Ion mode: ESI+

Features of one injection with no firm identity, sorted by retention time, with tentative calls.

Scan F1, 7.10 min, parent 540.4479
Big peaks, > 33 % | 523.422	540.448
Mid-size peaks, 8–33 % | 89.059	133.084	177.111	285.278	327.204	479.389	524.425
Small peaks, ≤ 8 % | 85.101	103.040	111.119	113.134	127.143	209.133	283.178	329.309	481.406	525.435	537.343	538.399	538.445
Best ion formula, uncertain: C28H62NO8+. This scan alone may not settle the call.
Chance of each structure for C28H58O8 [M+NH4]+: CCCCCCCCCCCCCCOCCOCCOCCOCCOCCOCCOCCO, p=24%; something else, p=76%
Fragment ions: 85.101 = C6H13+; 285.278 = C18H37O2+; 523.422 = C28H59O8+ loss of NH3

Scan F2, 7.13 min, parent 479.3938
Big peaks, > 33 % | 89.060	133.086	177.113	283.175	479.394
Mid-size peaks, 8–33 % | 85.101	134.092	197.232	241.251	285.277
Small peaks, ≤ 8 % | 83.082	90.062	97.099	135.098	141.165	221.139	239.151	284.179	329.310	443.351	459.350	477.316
Ion C26H55O7+, likely [M+H]+ of C26H54O7; structure open. This scan alone may not settle the call.
Chance of each structure for C26H54O7 [M+H]+: 3,6,9,12,15,18-Hexaoxadotriacontan-1-ol, CCCCCCCCCCCCCCOCCOCCOCCOCCOCCOCCO, p=18%; CCCCCCCCCCOCCOCCOCCOCCOCCOCCCCCCO, p=3%; something else, p=79%
Fragment ions: 85.101 = C6H13+; 283.175 = C12H27O7+; 479.394 = C26H55O7+ precursor

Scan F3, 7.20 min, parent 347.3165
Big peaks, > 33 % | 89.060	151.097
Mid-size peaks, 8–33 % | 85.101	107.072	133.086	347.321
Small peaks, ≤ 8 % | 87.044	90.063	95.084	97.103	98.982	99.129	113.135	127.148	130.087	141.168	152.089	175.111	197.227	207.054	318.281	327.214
[M+H]+ of C20H42O4; probably 2-[2-(2-tetradecoxyethoxy)ethoxy]ethanol, CCCCCCCCCCCCCCOCCOCCOCCO or a near isomer. Class: Organooxygen compounds.
Chance of each structure for C20H42O4 [M+H]+: 2-[2-(2-tetradecoxyethoxy)ethoxy]ethanol, CCCCCCCCCCCCCCOCCOCCOCCO, p=72%; something else, p=28%
Fragment ions: 85.101 = C6H13+; 151.097 = C6H15O4+

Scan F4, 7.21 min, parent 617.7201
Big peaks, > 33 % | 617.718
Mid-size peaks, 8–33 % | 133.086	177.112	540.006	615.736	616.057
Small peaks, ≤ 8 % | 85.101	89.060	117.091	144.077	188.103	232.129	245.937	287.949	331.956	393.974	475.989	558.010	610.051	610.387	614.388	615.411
Likely inorganic or metal-containing ion. This scan alone may not settle the call.

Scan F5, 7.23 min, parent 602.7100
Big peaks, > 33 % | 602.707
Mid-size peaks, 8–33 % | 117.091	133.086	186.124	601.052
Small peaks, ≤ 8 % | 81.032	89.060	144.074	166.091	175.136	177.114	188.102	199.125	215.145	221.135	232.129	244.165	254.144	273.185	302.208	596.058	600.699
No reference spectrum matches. Formula: undetermined. Fragments with one fitting formula: 133.086 C6H13O3+, 89.060 C4H9O2+.

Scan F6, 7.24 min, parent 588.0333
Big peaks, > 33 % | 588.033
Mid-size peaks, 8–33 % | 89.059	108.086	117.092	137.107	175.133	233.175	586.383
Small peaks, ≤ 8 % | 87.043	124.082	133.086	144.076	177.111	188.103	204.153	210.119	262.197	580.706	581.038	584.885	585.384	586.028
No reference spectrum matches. Formula: undetermined. Fragments with one fitting formula: 144.076 C5H10N3O2+, 137.107 C8H13N2+, 117.092 C6H13O2+, 89.059 C4H9O2+, 87.043 C4H7O2+.

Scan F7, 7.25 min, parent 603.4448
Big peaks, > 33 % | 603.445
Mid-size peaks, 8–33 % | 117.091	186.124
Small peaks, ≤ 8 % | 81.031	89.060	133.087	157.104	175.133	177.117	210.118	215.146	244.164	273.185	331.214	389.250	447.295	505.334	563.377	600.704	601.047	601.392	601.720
Best ion formula, uncertain: C31H64NaO9+.

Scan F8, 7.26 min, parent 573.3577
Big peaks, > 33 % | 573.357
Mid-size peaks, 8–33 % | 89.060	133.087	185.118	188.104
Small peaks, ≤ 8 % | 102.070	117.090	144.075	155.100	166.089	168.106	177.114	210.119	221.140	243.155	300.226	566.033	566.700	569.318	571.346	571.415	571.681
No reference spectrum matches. Formula: undetermined. Fragments with one fitting formula: 89.060 C4H9O2+.
